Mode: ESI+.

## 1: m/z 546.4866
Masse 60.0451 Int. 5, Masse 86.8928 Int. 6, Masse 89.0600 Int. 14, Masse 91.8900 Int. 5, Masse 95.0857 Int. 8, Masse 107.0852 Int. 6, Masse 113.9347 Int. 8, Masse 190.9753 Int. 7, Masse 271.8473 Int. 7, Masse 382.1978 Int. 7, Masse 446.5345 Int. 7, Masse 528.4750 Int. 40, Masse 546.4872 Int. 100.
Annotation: Best ion formula, uncertain: C35H64NO3+. Estimated probability 0.69. Observed at 9.1 min.
Fragment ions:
- 60.0451 C2H6NO+
- 95.0857 C7H11+
- 107.0852 C8H11+
- 528.4750 C35H62NO2+ loss of H2O
- 546.4872 C35H64NO3+ (precursor)

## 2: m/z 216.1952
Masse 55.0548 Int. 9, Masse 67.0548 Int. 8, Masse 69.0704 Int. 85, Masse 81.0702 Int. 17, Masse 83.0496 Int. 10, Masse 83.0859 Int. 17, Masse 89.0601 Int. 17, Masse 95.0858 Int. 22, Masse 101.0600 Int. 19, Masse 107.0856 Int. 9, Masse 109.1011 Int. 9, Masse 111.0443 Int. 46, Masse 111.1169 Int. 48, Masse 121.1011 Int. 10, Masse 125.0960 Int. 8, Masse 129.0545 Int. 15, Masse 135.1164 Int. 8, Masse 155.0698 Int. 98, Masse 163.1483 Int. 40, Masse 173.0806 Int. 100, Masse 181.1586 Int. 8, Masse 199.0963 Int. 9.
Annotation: Ion C12H26NO2+, likely [M+NH4]+ of C12H22O2; structure open. Estimated probability 0.93. Observed at 8.2 min.
Candidates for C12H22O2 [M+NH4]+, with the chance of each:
- gamma-Dodecalactone, CCCCCCCCC1CCC(=O)O1 0.06
- 5-heptyl-3-methyloxolan-2-one, CCCCCCCC1CC(C)C(=O)O1 0.05
- 10-Methylundecan-4-olide, CC(C)CCCCCC1CCC(=O)O1 0.03
- none of these 0.86
Fragment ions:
- 55.0548 C4H7+
- 67.0548 C5H7+
- 69.0704 C5H9+
- 81.0702 C6H9+
- 83.0496 C5H7O+
- 83.0859 C6H11+
- 95.0858 C7H11+
- 101.0600 C5H9O2+
- 107.0856 C8H11+
- 109.1011 C8H13+
- 111.1169 C8H15+
- 121.1011 C9H13+ loss of C3H13NO2
- 135.1164 C10H15+ loss of C2H11NO2
- 163.1483 C12H19+ loss of 2 H2O + NH3
- 181.1586 C12H21O+ loss of H2O + NH3

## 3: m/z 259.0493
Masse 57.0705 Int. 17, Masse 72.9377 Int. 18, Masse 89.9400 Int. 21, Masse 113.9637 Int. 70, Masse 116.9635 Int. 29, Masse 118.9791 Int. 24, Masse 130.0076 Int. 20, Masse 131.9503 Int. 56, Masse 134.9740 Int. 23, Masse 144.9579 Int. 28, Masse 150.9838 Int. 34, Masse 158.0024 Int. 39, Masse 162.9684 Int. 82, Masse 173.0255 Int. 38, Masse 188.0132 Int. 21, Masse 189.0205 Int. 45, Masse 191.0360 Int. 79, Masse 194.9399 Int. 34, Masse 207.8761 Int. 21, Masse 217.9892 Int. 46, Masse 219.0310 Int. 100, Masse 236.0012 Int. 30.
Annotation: Probably not a sample metabolite as such: iron adduct ion, FeC9H17NO4+. Estimated probability 0.93. Observed at 14.9 min.

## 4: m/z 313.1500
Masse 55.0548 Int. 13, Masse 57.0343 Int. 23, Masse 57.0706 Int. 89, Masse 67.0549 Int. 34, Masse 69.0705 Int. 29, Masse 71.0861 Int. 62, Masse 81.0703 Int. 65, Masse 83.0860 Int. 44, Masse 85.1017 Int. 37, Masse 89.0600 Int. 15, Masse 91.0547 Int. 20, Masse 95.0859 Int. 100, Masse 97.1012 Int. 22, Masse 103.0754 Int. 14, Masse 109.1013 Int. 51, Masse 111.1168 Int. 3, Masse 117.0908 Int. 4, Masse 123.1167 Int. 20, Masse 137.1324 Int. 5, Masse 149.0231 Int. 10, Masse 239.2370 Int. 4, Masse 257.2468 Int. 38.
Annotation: Fragments with one fitting formula: 109.1013 C8H13+, 97.1012 C7H13+, 95.0859 C7H11+, 91.0547 C7H7+, 89.0600 C4H9O2+, 85.1017 C6H13+, 83.0860 C6H11+, 81.0703 C6H9+, 71.0861 C5H11+, 69.0705 C5H9+, 67.0549 C5H7+, 57.0706 C4H9+, 57.0343 C3H5O+, 55.0548 C4H7+. Often a marker: 91.0547 (benzyl or tropylium), 89.0600 (polyethylene glycol unit); isomers are possible. Formula candidates: C13H21N4O5+, score 0.25. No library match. Observed at 11.3 min.

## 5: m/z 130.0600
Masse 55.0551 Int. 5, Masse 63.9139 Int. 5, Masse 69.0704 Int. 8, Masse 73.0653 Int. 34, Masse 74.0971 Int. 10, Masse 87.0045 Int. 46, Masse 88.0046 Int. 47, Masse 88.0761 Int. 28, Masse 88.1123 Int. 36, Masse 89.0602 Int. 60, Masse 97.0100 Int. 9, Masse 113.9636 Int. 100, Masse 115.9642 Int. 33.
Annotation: No confident formula. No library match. Observed at 10.4 min.

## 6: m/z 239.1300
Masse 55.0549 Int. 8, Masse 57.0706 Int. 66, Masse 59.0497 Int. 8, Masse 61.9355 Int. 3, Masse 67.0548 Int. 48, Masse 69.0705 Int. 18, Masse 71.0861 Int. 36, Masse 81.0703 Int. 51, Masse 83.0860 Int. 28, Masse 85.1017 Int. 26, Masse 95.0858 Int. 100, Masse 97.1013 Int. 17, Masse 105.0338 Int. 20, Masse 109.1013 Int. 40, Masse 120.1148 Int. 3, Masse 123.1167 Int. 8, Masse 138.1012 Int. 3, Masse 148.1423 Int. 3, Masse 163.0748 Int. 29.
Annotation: Fragments with one fitting formula: 123.1167 C9H15+, 109.1013 C8H13+, 97.1013 C7H13+, 95.0858 C7H11+, 85.1017 C6H13+, 83.0860 C6H11+, 81.0703 C6H9+, 71.0861 C5H11+, 69.0705 C5H9+, 67.0548 C5H7+, 59.0497 C3H7O+, 57.0706 C4H9+, 55.0549 C4H7+. Formula candidates: C13H20ClN2+, score 0.50; C10H23O4S+, score 0.20. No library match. Observed at 11.3 min.

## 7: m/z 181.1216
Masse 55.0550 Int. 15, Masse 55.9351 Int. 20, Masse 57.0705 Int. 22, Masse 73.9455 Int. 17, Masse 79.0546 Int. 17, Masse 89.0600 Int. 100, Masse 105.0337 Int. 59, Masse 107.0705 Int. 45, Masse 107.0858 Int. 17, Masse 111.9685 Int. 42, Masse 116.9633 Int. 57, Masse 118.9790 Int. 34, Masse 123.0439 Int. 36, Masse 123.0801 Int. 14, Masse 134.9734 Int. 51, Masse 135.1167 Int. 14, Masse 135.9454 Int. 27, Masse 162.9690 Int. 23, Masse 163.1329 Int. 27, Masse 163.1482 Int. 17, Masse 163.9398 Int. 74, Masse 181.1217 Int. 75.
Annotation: Ion C11H17O2+, likely [M+H]+ of C11H16O2; structure open. Much of the strong signal is not assigned to this ion. Observed at 5.6 min.

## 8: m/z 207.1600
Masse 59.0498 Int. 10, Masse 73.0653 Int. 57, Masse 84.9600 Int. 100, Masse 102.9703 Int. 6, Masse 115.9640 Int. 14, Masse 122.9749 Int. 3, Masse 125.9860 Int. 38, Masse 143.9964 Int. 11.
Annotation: Ion C10H23O4+, likely [M+H]+ of C10H22O4; structure open. Much of the strong signal is not assigned to this ion. Observed at 14.2 min.

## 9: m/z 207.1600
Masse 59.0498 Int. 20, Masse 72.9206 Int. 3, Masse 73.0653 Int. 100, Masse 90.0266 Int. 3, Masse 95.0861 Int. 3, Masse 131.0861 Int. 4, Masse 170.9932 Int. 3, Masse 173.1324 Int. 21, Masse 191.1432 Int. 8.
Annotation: Fragments with one fitting formula: 73.0653 C4H9O+, 59.0498 C3H7O+. No confident formula. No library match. Observed at 11.8 min.

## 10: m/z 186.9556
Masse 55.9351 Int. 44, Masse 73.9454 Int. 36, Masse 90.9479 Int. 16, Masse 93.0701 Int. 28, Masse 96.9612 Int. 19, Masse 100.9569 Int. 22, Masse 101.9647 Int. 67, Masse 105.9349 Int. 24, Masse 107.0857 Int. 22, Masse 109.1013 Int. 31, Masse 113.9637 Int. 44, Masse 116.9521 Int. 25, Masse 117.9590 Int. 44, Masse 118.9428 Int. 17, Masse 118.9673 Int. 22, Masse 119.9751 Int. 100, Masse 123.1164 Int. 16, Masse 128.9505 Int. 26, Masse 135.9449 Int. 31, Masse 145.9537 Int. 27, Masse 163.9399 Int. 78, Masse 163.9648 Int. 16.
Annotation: Reads as inorganic or metal-containing ion. Estimated probability 0.80. Observed at 15.0 min.

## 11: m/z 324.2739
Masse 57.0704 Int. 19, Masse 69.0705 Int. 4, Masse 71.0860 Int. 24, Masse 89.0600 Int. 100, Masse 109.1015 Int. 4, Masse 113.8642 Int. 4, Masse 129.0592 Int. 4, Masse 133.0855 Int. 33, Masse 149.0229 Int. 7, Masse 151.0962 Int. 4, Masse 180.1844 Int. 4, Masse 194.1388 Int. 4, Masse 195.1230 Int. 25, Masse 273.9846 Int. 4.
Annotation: [M+NH4]+ of C16H34O5; best candidate, uncertain: CCCCCCCCOCCOCCOCCOCCO. Likely class: Organooxygen compounds. Estimated probability 0.61. Observed at 9.0 min.
Candidates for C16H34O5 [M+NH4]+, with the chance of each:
- CCCCCCCCOCCOCCOCCOCCO 0.61
- none of these 0.39
Fragment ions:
- 57.0704 C4H9+
- 71.0860 C5H11+
- 89.0600 C4H9O2+
- 109.1015 C8H13+
- 133.0855 C6H13O3+
- 151.0962 C6H15O4+
- 195.1230 C8H19O5+

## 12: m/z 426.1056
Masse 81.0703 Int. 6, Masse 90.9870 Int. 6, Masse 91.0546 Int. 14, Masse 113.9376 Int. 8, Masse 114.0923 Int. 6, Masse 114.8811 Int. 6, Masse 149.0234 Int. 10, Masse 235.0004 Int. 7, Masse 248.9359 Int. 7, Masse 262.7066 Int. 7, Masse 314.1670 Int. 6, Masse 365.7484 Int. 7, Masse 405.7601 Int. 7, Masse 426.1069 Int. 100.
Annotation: Best ion formula, uncertain: C23H25BrNO2+. A better scan would help confirm this. Observed at 8.9 min.

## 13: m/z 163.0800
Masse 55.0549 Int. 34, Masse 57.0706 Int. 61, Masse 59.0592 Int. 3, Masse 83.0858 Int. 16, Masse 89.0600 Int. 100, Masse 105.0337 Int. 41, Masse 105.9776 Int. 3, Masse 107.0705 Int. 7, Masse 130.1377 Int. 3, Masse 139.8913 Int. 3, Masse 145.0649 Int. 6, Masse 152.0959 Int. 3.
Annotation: Fragments with one fitting formula: 89.0600 C4H9O2+, 83.0858 C6H11+, 57.0706 C4H9+, 55.0549 C4H7+. Often a marker: 89.0600 (polyethylene glycol unit); isomers are possible. No confident formula. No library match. Observed at 9.1 min.

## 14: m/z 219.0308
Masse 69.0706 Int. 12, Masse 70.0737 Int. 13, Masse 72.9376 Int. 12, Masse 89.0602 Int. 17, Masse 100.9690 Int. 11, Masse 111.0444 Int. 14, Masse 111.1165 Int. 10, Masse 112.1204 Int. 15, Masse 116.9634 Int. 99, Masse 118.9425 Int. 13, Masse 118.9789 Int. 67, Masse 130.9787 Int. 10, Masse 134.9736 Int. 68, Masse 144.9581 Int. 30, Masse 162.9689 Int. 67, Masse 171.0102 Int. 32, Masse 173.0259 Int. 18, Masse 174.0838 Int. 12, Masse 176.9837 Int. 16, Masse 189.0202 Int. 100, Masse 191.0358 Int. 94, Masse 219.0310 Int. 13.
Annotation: Probably not a sample metabolite as such: iron adduct ion, FeC7H15O4+. Estimated probability 0.94. Observed at 6.9 min.

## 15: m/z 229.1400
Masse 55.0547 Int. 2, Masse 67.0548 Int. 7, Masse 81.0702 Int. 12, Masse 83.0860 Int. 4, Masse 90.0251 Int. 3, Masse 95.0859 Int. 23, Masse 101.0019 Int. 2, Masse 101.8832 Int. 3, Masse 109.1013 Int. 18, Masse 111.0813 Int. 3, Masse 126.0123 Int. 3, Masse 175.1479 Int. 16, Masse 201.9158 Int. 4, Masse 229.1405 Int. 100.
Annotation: No confident formula. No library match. Observed at 12.1 min.

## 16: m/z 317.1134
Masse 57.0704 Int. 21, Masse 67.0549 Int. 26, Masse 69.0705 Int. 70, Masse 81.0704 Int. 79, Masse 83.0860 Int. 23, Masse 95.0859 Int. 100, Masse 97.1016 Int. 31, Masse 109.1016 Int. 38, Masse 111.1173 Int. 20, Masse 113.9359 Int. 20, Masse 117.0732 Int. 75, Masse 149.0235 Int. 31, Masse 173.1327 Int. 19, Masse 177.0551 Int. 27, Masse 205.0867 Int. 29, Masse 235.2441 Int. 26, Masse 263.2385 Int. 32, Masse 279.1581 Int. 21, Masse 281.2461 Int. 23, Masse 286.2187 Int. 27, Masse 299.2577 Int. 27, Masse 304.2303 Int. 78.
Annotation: Best ion formula, uncertain: C16H22KO4+. The call may need more than this one scan. Estimated probability 0.62. Observed at 10.7 min.
Candidates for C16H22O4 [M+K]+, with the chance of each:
- Dibutyl phthalate, CCCCOC(=O)c1ccccc1C(=O)OCCCC 0.47
- none of these 0.53
Fragment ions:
- 57.0704 C4H9+
- 67.0549 C5H7+
- 69.0705 C5H9+
- 81.0704 C6H9+
- 83.0860 C6H11+
- 95.0859 C7H11+
- 97.1016 C7H13+
- 109.1016 C8H13+
- 111.1173 C8H15+
- 149.0235 C8H5O3+
- 173.1327 C13H17+
- 177.0551 C10H9O3+
- 205.0867 C12H13O3+

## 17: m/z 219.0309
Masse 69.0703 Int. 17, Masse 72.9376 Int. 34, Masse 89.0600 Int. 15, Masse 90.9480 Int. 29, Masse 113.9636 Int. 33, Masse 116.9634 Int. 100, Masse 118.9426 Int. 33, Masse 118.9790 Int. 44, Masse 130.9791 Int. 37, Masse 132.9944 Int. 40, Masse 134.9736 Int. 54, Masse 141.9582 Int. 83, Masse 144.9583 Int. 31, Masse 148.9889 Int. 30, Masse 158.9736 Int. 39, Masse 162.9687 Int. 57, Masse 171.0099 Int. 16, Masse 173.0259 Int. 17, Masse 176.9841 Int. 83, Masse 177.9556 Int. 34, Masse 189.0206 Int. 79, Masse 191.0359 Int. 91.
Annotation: Probably not a sample metabolite as such: iron adduct ion, FeC7H15O4+. Estimated probability 0.94. Observed at 14.6 min.

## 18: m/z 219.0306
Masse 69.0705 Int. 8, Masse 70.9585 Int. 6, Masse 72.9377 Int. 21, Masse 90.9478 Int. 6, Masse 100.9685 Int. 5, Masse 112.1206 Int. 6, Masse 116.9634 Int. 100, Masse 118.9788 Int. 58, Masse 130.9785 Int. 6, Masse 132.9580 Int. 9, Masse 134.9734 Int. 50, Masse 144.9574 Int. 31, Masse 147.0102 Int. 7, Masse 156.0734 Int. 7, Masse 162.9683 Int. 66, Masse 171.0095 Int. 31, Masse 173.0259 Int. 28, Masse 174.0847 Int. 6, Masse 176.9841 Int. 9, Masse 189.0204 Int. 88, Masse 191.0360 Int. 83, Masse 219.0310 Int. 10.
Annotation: Probably not a sample metabolite as such: iron adduct ion, FeC7H15O4+. Estimated probability 0.94. Observed at 6.0 min.

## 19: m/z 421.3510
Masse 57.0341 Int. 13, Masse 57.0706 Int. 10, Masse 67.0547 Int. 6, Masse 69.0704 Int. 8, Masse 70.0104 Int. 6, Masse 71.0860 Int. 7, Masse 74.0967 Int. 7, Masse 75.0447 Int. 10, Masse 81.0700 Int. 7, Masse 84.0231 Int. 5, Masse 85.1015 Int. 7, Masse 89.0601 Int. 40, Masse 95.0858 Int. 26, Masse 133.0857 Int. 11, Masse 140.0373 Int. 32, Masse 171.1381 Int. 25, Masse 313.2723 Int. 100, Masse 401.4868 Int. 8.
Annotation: Composition C23H49O6+; not identified further. This ion alone may not settle the call. Much of the strong signal is not assigned to this ion. Observed at 10.6 min.

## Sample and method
The study covers: Bacteria, Fungi
Instrument: Q Exactive Plus
Preparation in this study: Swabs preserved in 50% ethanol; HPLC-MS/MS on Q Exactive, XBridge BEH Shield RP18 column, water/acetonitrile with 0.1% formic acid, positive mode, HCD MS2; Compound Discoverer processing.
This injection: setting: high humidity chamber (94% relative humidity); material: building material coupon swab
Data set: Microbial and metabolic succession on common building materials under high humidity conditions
